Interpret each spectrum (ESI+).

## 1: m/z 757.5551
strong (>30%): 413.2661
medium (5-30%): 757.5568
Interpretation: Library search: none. Ranked ion formulas (unconfirmed): C44H78NaO8+, score 0.11. Elutes at 3.3 min.

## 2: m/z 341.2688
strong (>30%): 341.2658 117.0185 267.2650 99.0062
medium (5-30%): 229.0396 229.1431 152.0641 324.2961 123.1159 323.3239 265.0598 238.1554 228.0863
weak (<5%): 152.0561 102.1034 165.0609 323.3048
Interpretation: Tentative composition C20H37O4+. Elutes at 3.4 min.

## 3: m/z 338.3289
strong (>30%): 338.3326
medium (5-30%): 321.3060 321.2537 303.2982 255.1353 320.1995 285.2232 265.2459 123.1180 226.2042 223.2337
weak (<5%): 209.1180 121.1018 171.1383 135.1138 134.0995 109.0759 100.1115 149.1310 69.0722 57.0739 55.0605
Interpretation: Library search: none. No formula scored well. Small ions: 123.1180 C9H15+, 121.1018 C9H13+, 109.0759 C6H9N2+, 100.1115 C6H14N+. Elutes at 3.8 min.

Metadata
Organism or sample type: Homo sapiens
This injection: method: positive mode; clinical group: Sudden Infant Death Syndrome; material: postmortem serum
Data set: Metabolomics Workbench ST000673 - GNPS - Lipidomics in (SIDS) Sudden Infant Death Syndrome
